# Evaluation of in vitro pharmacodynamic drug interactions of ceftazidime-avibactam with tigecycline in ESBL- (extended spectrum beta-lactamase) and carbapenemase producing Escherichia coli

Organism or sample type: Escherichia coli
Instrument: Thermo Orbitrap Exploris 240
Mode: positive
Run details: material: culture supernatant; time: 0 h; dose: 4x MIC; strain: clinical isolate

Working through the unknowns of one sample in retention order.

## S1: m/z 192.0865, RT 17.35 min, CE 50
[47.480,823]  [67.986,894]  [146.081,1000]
Composition C7H14NO5+; not identified further. A better scan would help confirm this. Some main peaks are unassigned, so the spectrum may be mixed.

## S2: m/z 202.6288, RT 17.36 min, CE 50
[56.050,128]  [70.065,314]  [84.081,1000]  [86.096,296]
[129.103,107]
Unknown.

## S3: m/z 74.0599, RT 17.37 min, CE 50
[43.687,40]  [46.065,102](C2H8N+ (CO lost))  [50.442,40]  [56.049,1000](C3H6N+ (H2O lost))
[57.033,486](C3H5O+ (NH3 lost))  [57.070,51]  [74.060,923](C3H8NO+ (precursor))
Likely formula C3H7NO ([M+H]+, ion C3H8NO+).
Ranked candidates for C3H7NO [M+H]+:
Aminoacetone, CC(=O)CN, p=0.39
Propanamide, CCC(N)=O, p=0.09
2-aminoprop-2-en-1-ol, C=C(N)CO, p=0.03
something else, p=0.49

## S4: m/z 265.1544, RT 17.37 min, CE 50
[72.081,476](C4H10N+)  [120.081,1000](C8H10N+)  [228.400,341]  [228.432,520]
[236.482,182]
[M+H]+ of C14H20N2O3; probably Phenylalanylvaline, CC(C)C(NC(=O)C(N)Cc1ccccc1)C(=O)O or a near isomer.
Ranked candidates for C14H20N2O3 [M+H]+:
Phenylalanylvaline, CC(C)C(NC(=O)C(N)Cc1ccccc1)C(=O)O, p=0.78
something else, p=0.22

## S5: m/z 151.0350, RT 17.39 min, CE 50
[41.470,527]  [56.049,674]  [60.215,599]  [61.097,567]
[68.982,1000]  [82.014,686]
Reads as magnesium adduct ion (MgC5H7N2O2+). A better scan would help confirm this. The spectrum may be mixed.

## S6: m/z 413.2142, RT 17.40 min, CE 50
[57.051,131]  [84.081,543](C5H10N+)  [110.071,1000](C5H8N3+)  [118.885,119]
[129.103,192](C6H13N2O+)
Tentatively NCCCCC(NC(=O)C(N)Cc1cnc[nH]1)C(=O)NC(CCC(=O)O)C(=O)O or a related isomer (C17H28N6O6, [M+H]+).
Ranked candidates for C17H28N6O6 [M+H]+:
NCCCCC(NC(=O)C(N)Cc1cnc[nH]1)C(=O)NC(CCC(=O)O)C(=O)O, p=0.58
something else, p=0.42

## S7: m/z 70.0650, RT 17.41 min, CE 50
[43.054,11](C3H7+ (HCN lost))  [68.049,9]  [70.065,1000](C4H8N+ (precursor))
Composition C4H8N+; not identified further.

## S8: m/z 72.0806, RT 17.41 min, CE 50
[53.038,21]  [55.054,962](C4H7+ (NH3 lost))  [57.057,137]  [72.081,1000](C4H10N+ (precursor))
Composition C4H10N+; not identified further.

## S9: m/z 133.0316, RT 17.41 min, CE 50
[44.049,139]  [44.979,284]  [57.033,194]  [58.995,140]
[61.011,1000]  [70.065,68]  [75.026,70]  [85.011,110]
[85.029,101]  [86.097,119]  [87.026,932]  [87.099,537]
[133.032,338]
Mass differences fit CH2O2 to 87.026. Fragments with one fitting formula: 85.029 C4H5O2+, 57.033 C3H5O+. The spectrum may be mixed.

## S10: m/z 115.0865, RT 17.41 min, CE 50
[60.687,25]  [70.065,1000](C4H8N+ (CH3NO lost))  [88.133,31]  [97.076,31]
[105.275,26]  [115.087,93](C5H11N2O+ (precursor))
Composition C5H11N2O+; not identified further.
Ranked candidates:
3-aminopiperidin-2-one, NC1CCCNC1=O as [M+H]+, p=0.27
Ornithine, NCCCC(N)C(=O)O as [M+H-H2O]+, p=0.27
prolinamide, NC(=O)C1CCCN1 as [M+H]+, p=0.07
something else, p=0.39

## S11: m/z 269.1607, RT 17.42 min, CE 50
[69.975,221]  [110.071,1000](C5H8N3+)  [156.077,489](C6H10N3O2+)  [170.180,232]
Tentatively Histidinyl-Isoleucine, CCC(C)C(NC(=O)C(N)Cc1c[nH]cn1)C(=O)O or a related isomer (C12H20N4O3, [M+H]+).
Ranked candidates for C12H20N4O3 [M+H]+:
Histidinyl-Isoleucine, CCC(C)C(NC(=O)C(N)Cc1c[nH]cn1)C(=O)O, p=0.10
something else, p=0.90

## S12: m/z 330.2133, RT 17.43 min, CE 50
[70.065,504](C4H8N+)  [84.081,1000](C5H10N+)  [129.102,190](C6H13N2O+)  [150.955,123]
[210.158,110]  [219.129,115]  [235.784,119]  [312.318,140]
Likely formula C14H27N5O4 ([M+H]+, ion C14H28N5O4+).

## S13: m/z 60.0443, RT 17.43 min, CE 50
[42.034,162](C2H4N+ (H2O lost))  [42.146,24]  [43.018,343](C2H3O+ (NH3 lost))  [54.800,18]
[60.044,1000](C2H6NO+ (precursor))
Likely Acetamide, CC(N)=O (C2H5NO, [M+H]+).
Ranked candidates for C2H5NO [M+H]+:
Acetamide, CC(N)=O, p=0.80
something else, p=0.20

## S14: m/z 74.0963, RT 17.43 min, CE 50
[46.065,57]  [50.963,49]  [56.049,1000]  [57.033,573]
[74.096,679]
Tentative composition C4H12N+. The spectrum may be mixed.

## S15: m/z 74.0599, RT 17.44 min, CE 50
[42.530,33]  [44.437,36]  [46.065,81](C2H8N+ (CO lost))  [52.520,39]
[56.049,760](C3H6N+ (H2O lost))  [57.033,427](C3H5O+ (NH3 lost))  [58.370,36]  [62.719,35]
[69.014,38]  [69.693,38]  [71.691,36]  [74.060,1000](C3H8NO+ (precursor))
Composition C3H8NO+; not identified further. Possibly formed in the source.

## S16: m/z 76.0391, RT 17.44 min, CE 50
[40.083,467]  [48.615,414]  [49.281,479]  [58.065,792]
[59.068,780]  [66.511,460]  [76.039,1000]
Tentative composition C2H6NO2+. Some main peaks are unassigned, so the spectrum may be mixed.
